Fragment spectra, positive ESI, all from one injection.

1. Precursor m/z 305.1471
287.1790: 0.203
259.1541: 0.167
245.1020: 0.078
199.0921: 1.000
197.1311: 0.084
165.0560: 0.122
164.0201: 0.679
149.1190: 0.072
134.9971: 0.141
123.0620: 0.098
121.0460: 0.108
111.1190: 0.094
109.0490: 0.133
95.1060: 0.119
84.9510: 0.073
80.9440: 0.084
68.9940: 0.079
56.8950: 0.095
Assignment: Tentative composition C14H22N2NaO4+. This ion alone may not settle the call. RT = 810 s

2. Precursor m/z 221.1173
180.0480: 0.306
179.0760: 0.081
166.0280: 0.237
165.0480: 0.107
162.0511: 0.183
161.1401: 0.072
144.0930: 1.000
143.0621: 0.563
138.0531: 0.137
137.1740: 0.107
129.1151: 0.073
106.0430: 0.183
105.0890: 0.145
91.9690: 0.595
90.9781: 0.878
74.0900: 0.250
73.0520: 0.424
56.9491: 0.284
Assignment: Tentative composition C13H17O3+. Much of the strong signal is not assigned to this ion. RT = 810 s

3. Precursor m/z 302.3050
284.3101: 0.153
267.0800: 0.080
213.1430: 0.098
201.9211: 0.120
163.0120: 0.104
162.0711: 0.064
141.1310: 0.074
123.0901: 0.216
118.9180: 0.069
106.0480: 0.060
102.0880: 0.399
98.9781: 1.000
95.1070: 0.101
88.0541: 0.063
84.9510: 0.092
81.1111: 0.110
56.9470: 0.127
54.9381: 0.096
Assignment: Tentative composition C18H40NO2+. RT = 811 s

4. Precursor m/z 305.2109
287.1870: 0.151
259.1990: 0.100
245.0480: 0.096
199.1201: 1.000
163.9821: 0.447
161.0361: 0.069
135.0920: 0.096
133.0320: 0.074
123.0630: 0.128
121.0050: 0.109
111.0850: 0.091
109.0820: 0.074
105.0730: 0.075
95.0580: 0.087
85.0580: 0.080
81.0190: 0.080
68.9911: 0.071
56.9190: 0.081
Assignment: Tentative composition C19H29O3+. This scan alone may not settle the call. Much of the strong signal is not assigned to this ion. RT = 809 s

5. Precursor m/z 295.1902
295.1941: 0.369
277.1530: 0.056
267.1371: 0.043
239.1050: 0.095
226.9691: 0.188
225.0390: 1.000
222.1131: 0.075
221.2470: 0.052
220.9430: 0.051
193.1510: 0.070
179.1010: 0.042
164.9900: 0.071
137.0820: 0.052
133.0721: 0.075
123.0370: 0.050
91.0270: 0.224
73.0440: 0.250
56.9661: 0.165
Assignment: Reads as siloxane background ion. This scan alone may not settle the call. Estimated probability 0.93. RT = 810 s

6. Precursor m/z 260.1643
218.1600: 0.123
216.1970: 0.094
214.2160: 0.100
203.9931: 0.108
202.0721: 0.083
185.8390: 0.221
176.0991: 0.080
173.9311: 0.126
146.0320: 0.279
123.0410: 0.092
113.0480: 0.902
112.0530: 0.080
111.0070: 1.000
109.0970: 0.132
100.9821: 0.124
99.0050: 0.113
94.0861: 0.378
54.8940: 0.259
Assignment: Tentative composition C16H22NO2+. This scan alone may not settle the call. RT = 809 s

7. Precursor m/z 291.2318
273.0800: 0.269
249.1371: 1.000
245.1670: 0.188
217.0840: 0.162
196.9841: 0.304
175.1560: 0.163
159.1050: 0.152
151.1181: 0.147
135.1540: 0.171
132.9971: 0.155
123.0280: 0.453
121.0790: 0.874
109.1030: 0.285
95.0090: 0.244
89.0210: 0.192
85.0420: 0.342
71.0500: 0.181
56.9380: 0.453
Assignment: Tentative composition C19H31O2+. Much of the strong signal is not assigned to this ion. RT = 810 s

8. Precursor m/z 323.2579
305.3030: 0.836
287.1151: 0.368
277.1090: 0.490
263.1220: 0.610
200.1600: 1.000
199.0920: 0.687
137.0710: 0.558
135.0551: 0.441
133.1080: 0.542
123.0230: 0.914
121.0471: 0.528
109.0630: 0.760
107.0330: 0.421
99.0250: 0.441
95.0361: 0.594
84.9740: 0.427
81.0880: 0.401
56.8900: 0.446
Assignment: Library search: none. No confident formula. RT = 808 s

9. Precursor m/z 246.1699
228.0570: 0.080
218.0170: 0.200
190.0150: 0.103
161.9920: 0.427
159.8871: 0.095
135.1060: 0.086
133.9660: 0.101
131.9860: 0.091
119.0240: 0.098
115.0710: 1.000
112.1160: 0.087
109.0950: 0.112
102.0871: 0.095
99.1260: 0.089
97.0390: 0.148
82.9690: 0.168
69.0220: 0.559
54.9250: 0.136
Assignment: Tentative composition C12H24NO4+. Much of the strong signal is not assigned to this ion. RT = 810 s

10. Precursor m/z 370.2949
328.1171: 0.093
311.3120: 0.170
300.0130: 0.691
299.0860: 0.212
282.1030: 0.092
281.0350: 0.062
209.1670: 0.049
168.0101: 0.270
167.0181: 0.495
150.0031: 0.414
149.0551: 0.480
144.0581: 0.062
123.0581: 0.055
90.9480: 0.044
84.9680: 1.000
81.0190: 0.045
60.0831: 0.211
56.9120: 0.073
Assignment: Tentative composition C21H40NO4+. Much of the strong signal is not assigned to this ion. RT = 811 s

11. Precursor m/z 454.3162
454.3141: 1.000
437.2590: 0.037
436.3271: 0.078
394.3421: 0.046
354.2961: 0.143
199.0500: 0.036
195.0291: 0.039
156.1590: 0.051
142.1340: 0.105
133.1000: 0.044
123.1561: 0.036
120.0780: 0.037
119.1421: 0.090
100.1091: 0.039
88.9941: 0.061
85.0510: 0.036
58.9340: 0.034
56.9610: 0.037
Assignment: Tentative composition C25H44NO6+. This scan alone may not settle the call. RT = 809 s

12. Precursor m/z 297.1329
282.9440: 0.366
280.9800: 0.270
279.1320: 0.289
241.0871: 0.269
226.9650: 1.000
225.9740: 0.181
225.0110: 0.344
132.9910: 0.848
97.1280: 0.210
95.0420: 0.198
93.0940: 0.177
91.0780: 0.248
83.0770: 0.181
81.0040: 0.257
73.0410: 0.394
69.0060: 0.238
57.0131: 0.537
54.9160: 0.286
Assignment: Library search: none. No confident formula. RT = 811 s

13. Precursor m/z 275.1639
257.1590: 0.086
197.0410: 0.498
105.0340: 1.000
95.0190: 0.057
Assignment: Tentative composition C17H23O3+. Estimated probability 0.57. RT = 808 s.
Peaks: 105.0340 C7H5O+

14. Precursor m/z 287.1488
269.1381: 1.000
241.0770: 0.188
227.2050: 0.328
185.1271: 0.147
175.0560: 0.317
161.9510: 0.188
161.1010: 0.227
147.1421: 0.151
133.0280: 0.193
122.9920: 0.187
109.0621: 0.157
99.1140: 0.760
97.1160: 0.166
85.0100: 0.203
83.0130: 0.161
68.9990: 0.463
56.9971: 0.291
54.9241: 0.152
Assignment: Tentative composition C14H23O6+. RT = 810 s

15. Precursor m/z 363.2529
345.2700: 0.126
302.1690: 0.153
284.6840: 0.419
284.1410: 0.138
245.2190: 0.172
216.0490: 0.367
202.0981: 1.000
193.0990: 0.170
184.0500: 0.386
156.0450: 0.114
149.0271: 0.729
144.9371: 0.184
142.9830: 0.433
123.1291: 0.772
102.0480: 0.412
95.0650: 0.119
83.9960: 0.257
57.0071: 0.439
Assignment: Tentative composition C22H35O4+. Much of the strong signal is not assigned to this ion. RT = 810 s

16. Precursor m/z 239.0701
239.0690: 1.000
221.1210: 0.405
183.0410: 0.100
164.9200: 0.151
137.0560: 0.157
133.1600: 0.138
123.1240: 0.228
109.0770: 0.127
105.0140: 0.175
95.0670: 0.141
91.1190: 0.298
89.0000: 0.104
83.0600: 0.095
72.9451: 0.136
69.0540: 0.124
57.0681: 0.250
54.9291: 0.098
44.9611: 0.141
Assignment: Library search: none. No confident formula. RT = 809 s

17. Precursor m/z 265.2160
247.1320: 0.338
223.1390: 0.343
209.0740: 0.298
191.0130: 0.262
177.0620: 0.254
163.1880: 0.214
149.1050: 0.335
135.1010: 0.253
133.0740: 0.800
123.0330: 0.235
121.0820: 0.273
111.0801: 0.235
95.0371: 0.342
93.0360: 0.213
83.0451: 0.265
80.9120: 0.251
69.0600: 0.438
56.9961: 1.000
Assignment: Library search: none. No confident formula. RT = 809 s

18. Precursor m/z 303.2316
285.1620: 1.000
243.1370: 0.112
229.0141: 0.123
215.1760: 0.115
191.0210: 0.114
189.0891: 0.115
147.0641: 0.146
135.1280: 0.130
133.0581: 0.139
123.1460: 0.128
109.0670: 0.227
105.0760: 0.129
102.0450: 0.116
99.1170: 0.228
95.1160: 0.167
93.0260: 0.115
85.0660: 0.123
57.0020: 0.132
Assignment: Tentative composition C20H31O2+. RT = 809 s

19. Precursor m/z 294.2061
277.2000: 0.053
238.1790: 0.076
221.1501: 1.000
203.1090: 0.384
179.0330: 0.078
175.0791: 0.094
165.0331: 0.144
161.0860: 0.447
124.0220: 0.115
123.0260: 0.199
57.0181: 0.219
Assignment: Tentative composition C17H28NO3+. Much of the strong signal is not assigned to this ion. RT = 811 s

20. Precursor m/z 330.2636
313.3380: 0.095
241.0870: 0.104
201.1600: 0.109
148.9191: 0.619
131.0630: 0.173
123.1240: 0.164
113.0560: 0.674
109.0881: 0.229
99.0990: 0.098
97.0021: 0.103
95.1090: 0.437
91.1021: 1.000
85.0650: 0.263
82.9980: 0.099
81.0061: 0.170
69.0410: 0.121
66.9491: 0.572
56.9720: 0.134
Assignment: Tentative composition C18H36NO4+. Much of the strong signal is not assigned to this ion. RT = 808 s

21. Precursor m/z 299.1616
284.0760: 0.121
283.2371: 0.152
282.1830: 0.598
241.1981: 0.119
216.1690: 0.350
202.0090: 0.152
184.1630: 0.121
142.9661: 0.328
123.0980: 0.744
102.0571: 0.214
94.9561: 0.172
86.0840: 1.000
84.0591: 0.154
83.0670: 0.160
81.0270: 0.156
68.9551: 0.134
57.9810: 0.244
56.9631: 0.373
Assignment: Tentative composition C17H24NaO3+. This ion alone may not settle the call. Much of the strong signal is not assigned to this ion. RT = 810 s

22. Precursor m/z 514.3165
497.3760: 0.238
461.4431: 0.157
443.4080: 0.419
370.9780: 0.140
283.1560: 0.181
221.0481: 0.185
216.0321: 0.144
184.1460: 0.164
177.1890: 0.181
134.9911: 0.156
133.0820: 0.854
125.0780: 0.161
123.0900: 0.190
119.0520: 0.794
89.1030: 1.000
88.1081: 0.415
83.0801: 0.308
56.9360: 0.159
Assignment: Tentative composition C30H44NO6+. This scan alone may not settle the call. Much of the strong signal is not assigned to this ion. RT = 810 s

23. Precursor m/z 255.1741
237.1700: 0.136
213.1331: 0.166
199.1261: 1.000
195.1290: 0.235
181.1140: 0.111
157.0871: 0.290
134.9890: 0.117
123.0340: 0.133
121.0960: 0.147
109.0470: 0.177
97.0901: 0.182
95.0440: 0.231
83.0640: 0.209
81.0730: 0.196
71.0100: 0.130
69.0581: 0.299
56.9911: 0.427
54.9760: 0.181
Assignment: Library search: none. No confident formula. RT = 808 s

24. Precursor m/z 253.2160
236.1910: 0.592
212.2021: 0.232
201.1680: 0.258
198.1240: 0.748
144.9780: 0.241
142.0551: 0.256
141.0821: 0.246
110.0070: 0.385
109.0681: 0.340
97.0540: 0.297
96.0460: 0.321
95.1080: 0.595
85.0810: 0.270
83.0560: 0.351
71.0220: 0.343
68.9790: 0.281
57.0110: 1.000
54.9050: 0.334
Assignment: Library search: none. No confident formula. RT = 810 s

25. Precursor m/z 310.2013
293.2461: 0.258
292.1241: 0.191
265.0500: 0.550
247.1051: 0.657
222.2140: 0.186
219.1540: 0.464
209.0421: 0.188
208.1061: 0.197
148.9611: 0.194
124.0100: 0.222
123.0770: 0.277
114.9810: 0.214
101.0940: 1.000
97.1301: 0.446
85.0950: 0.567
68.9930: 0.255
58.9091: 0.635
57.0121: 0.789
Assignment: Tentative composition C17H28NO4+. Much of the strong signal is not assigned to this ion. RT = 810 s

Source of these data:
Organism: Homo sapiens
Mass spectrometer: Orbitrap Eclipse
Method: MS/MS in quadrupole linear ion trap
Material: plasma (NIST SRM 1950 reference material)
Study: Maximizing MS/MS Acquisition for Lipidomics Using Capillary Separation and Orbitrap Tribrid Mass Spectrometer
